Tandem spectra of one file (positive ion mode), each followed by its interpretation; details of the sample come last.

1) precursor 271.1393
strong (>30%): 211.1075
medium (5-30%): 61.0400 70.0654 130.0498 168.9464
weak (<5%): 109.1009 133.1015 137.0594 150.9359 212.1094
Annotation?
Low-mass fragments fit 130.0498 C5H8NO3+, 70.0654 C4H8N+. Formula candidates: C11H19N4O4+ (score 0.34, explains 81%). Retention time: 0.1 min.

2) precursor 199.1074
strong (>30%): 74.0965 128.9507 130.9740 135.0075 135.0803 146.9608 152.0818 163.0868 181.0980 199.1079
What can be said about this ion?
Ion formula probably C9H15N2O3+. This ion alone may not settle the call. Retention time: 0.2 min.

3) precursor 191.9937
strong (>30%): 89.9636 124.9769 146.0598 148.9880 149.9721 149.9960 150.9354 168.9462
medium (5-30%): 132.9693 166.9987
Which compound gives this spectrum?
Likely inorganic or metal-containing ion. Retention time: 0.2 min.

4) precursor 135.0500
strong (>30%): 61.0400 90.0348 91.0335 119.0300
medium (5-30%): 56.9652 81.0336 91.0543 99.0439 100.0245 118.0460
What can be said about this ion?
No confident match or formula. Retention time: 0.2 min.

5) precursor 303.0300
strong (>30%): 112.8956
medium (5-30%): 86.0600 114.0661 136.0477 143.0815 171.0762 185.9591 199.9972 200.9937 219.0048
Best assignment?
Low-mass fragments fit 86.0600 C4H8NO+. Retention time: 0.3 min.

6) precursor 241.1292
strong (>30%): 109.0759 [C6H9N2+] 170.0922 [C7H12N3O2+ loss of C3H5NO] 198.9963 241.1290 [C10H17N4O3+ precursor]
medium (5-30%): 126.1024 [C6H12N3+] 129.0656 [C5H9N2O2+] 161.0518 196.0964 217.0070 224.1028 [C10H14N3O3+ loss of NH3]
Annotation?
Tentatively Anserine, Cn1cncc1CC(NC(=O)CCN)C(=O)O (C10H16N4O3, [M+H]+). Retention time: 0.3 min.
Possible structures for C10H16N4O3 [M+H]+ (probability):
  Anserine, Cn1cncc1CC(NC(=O)CCN)C(=O)O 56%
  Balenine, Cn1cnc(CC(NC(=O)CCN)C(=O)O)c1 7%
  something else 37%

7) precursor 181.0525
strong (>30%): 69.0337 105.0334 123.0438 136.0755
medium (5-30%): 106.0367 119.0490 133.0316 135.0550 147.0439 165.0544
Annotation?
Ion formula probably C6H13O4S+. The call may need more than this one scan. Much of the strong signal is not assigned to this ion. Retention time: 0.3 min.

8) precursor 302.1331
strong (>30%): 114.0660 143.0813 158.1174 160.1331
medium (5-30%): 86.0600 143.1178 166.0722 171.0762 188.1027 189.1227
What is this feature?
Low-mass fragments fit 171.0762 C7H11N2O3+, 166.0722 C6H8N5O+, 160.1331 C8H18NO2+, 158.1174 C8H16NO2+, 143.1178 C7H15N2O+, 143.0813 C6H11N2O2+, 114.0660 C4H8N3O+, 86.0600 C4H8NO+. Formula candidates: C12H20N3O6+ (score 0.34, explains 89%). Retention time: 0.3 min.

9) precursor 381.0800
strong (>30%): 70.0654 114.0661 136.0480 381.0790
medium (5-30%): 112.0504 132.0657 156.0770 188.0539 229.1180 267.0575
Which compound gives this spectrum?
Low-mass fragments fit 132.0657 C5H10NO3+, 114.0661 C4H8N3O+, 112.0504 C4H6N3O+, 70.0654 C4H8N+. Possible markers: 70.0654 (proline immonium). Formula candidates: C11H18N4O9P+ (score 0.20, explains 97%). Retention time: 0.3 min.

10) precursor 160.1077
strong (>30%): 86.0964 [C5H12N+ loss of CH2N2O2] 98.0599 [C5H8NO+ loss of CH6N2O] 100.0755 [C5H10NO+ loss of CH4N2O] 101.0596 [C5H9O2+ loss of CH5N3] 142.0861 160.1079 [C6H14N3O2+ precursor]
medium (5-30%): 60.0811 [C3H10N+] 86.0600 [C4H8NO+ loss of C2H6N2O] 124.0755 142.1225
Best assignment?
C6H14N3O2+; most likely C6H13N3O2 as [M+H]+. No structure assigned. Retention time: 0.4 min.
Possible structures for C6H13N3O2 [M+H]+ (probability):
  delta-guanidinovaleric acid, N=C(N)NCCCCC(=O)O 14%
  something else 86%

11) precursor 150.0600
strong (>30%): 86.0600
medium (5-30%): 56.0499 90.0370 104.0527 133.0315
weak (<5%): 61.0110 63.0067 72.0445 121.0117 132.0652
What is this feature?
Low-mass fragments fit 86.0600 C4H8NO+, 56.0499 C3H6N+. Retention time: 0.4 min.

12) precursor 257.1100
strong (>30%): 112.0504 125.0708 [C6H9N2O+] 240.0863 [C11H14NO5+ loss of NH3] 257.1129 [C11H17N2O5+ precursor]
medium (5-30%): 82.0651 [C5H8N+] 108.0442 [C6H6NO+] 114.0661 126.0660 149.0231 [C8H5O3+] 196.0717
Identity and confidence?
C11H17N2O5+; most likely C11H16N2O5 as [M+H]+. No structure assigned. Retention time: 0.4 min.

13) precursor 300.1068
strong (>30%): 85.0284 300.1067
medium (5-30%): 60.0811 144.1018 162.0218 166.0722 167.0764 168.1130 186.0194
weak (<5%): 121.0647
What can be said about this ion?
Low-mass fragments fit 168.1130 C8H14N3O+, 144.1018 C7H14NO2+, 85.0284 C4H5O2+, 60.0811 C3H10N+. Possible markers: 85.0284 (the acylcarnitine marker). Retention time: 0.4 min.

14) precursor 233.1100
strong (>30%): 70.0289 [C3H4NO+] 72.0810 [C4H10N+] 84.0808 [C5H10N+] 118.0861 [C5H12NO2+] 127.0864 [C6H11N2O+] 128.0704 [C6H10NO2+] 173.0920 [C7H13N2O3+ loss of C2H4O2] 187.1075 [C8H15N2O3+ loss of CH2O2]
medium (5-30%): 74.0238 [C2H4NO2+] 215.1026 [C9H15N2O4+ loss of H2O]
Best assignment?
C9H17N2O5+; most likely C9H16N2O5 as [M+H]+. No structure assigned. Retention time: 0.4 min.

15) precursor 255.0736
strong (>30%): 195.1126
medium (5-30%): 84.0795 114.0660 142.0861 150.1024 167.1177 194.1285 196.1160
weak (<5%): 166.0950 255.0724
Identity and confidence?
Ion formula C9H16KN2O4+; adduct and structure open. This ion alone may not settle the call. Much of the strong signal is not assigned to this ion. Retention time: 0.4 min.

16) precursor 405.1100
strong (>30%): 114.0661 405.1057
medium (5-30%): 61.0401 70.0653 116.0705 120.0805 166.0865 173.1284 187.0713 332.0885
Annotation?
Low-mass fragments fit 173.1284 C8H17N2O2+, 120.0805 C8H10N+, 116.0705 C5H10NO2+, 114.0661 C4H8N3O+, 70.0653 C4H8N+. Possible markers: 120.0805 (phenylalanine immonium), 70.0653 (proline immonium). Retention time: 0.5 min.

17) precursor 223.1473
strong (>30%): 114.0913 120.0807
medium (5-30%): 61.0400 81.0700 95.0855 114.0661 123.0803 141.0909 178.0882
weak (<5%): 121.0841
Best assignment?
Low-mass fragments fit 95.0855 C7H11+, 81.0700 C6H9+. Formula candidates: C9H23N2O2S+ (score 0.20, explains 60%). Retention time: 0.6 min.

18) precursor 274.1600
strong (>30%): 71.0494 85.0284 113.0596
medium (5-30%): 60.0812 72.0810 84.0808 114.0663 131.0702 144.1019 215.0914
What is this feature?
Low-mass fragments fit 144.1019 C7H14NO2+, 113.0596 C6H9O2+, 85.0284 C4H5O2+, 84.0808 C5H10N+, 72.0810 C4H10N+, 71.0494 C4H7O+, 60.0812 C3H10N+. Possible markers: 85.0284 (the acylcarnitine marker). Retention time: 0.6 min.

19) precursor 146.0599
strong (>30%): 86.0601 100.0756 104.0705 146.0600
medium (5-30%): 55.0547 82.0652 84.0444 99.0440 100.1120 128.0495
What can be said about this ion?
Ion formula C9H8NO+; adduct and structure open. Retention time: 0.6 min.

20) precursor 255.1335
strong (>30%): 148.1119 [C10H14N+] 175.1228 [C11H15N2+ loss of CH4O4]
medium (5-30%): 84.0444 [C4H6NO+] 84.0808 [C5H10N+] 94.0650 [C6H8N+] 109.0283 [C6H5O2+] 130.0498 [C5H8NO3+] 149.1154 158.0963 [C11H12N+ loss of CH7NO4] 176.1067 [C11H14NO+ loss of CH5NO3]
Identity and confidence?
Tentatively pyrraline, NC(CCCCn1c(C=O)ccc1CO)C(=O)O (C12H18N2O4, [M+H]+). Class: Carboxylic acids and derivatives. Retention time: 0.6 min.
Possible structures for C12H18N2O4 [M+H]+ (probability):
  pyrraline, NC(CCCCn1c(C=O)ccc1CO)C(=O)O 69%
  NC(CCCCc1cc(CO)[nH]c1C=O)C(=O)O 4%
  something else 27%

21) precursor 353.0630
strong (>30%): 226.0388 [C12H11KO2+•] 252.0178 [C13H9KO3+•] 270.0277 [C13H11KO4+•] 294.0389
medium (5-30%): 113.0593 [C6H9O2+] 114.0662 176.0703 178.0498 312.0495 353.0614 [C14H18KO8+ precursor]
Annotation?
C14H18KO8+; most likely C14H18O8 as [M+K]+. No structure assigned. This ion alone may not settle the call. Retention time: 0.6 min.

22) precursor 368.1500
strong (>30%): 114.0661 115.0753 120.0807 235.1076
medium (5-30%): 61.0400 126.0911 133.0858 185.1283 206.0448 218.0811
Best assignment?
Low-mass fragments fit 133.0858 C6H13O3+, 126.0911 C7H12NO+, 120.0807 C8H10N+, 115.0753 C6H11O2+, 114.0661 C4H8N3O+. Possible markers: 120.0807 (phenylalanine immonium). Retention time: 0.6 min.

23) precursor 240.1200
strong (>30%): 70.0654 [C4H8N+] 99.0440 [C5H7O2+] 105.0335 [C7H5O+] 123.0440 [C7H7O2+] 165.0547 [C9H9O3+ loss of C3H9NO] 194.1175 [C11H16NO2+ loss of CH2O2] 223.0953 [C12H15O4+ loss of NH3]
medium (5-30%): 109.0762 119.0491 [C8H7O+] 159.0803 [C11H11O+ loss of CH7NO3]
What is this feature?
C12H18NO4+; most likely C12H17NO4 as [M+H]+. No structure assigned. Retention time: 0.7 min.

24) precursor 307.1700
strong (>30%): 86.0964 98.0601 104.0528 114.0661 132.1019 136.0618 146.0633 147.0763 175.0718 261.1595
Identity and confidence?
Low-mass fragments fit 147.0763 C5H11N2O3+, 132.1019 C6H14NO2+, 98.0601 C5H8NO+, 86.0964 C5H12N+. Possible markers: 86.0964 (leucine or isoleucine immonium). Retention time: 0.7 min.

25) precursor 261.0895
strong (>30%): 98.0600 [C5H8NO+]
medium (5-30%): 76.0759 [C3H10NO+] 86.0964 [C5H12N+] 122.0269 [C3H8NO2S+] 164.0375 [C5H10NO3S+ loss of C5H7NO]
weak (<5%): 55.0183 70.0654 84.0444 [C4H6NO+] 132.0654 [C5H10NO3+] 132.1018 [C6H14NO2+]
What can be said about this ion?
C10H17N2O4S+; most likely C10H16N2O4S as [M+H]+. No structure assigned. Retention time: 0.7 min.

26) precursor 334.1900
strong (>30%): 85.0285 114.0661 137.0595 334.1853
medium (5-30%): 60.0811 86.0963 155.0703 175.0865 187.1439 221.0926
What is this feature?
Low-mass fragments fit 155.0703 C8H11O3+, 114.0661 C4H8N3O+, 86.0963 C5H12N+, 85.0285 C4H5O2+, 60.0811 C3H10N+. Possible markers: 86.0963 (leucine or isoleucine immonium), 85.0285 (the acylcarnitine marker). Retention time: 0.7 min.

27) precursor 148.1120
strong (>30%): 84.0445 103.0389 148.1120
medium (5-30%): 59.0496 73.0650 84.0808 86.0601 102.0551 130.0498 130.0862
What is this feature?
Ion formula C10H14N+; adduct and structure open. May be an in-source fragment. Retention time: 0.7 min.

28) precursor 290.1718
strong (>30%): 84.0808 [C5H10N+] 85.0284 [C4H5O2+] 140.1069 [C8H14NO+] 183.1128 [C9H15N2O2+] 187.1440 [C9H19N2O2+]
medium (5-30%): 72.0810 [C4H10N+] 86.0964 [C5H12N+] 127.0388 [C6H7O3+] 229.1184 [C10H17N2O4+ loss of C2H7NO] 245.1493 [C11H21N2O4+ loss of CH3NO]
Annotation?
C12H24N3O5+; most likely C12H23N3O5 as [M+H]+. No structure assigned. A better scan would help confirm this. Retention time: 0.8 min.

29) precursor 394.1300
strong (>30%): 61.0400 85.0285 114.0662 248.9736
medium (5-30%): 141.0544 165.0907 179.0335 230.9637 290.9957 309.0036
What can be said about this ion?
Low-mass fragments fit 85.0285 C4H5O2+. Retention time: 0.8 min.

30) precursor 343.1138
strong (>30%): 132.0443 [C8H6NO+]
medium (5-30%): 70.0654 [C4H8N+] 85.0284 [C4H5O2+] 114.0661 150.0549 [C8H8NO2+]
weak (<5%): 133.0480
Identity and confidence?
C14H19N2O8+; most likely C14H15NO8 as [M+NH4]+. No structure assigned. Retention time: 0.8 min.
Possible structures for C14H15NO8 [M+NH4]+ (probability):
  O=C1Nc2ccccc2C1OC1OC(C(=O)O)C(O)C(O)C1O (in silico) 15%
  something else 85%

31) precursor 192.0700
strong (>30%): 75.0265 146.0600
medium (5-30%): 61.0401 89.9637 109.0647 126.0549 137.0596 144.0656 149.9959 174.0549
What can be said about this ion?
Low-mass fragments fit 144.0656 C6H10NO3+. Retention time: 0.8 min.

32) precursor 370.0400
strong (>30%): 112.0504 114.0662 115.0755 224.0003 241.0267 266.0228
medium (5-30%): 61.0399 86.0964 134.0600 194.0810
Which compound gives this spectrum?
Low-mass fragments fit 115.0755 C6H11O2+, 112.0504 C4H6N3O+, 86.0964 C5H12N+. Retention time: 0.8 min.

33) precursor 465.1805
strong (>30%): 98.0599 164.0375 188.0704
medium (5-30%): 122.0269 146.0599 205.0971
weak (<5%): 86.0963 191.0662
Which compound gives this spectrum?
Low-mass fragments fit 98.0599 C5H8NO+. Formula candidates: C21H29N4O6S+ (score 0.09, explains 95%). Retention time: 0.9 min.

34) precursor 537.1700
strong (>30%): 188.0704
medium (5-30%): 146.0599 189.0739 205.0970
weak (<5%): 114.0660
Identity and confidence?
No confident match or formula. Retention time: 0.9 min.

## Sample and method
Organism: Homo sapiens
Instrument: Q Exactive
Study design: Urine metabolomics of children and adolescents comparing healthy participants with those with type 1 diabetes. Untargeted LC-MS/MS profiling of urine samples, with solvent blanks, washes and standard mixes as controls.
Preparation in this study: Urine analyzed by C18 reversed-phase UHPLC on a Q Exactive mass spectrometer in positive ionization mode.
Method: C18 RP-UHPLC positive mode, Q Exactive
Material: urine
Clinical group: type 1 diabetes
Project: SEED Grants - - Urine
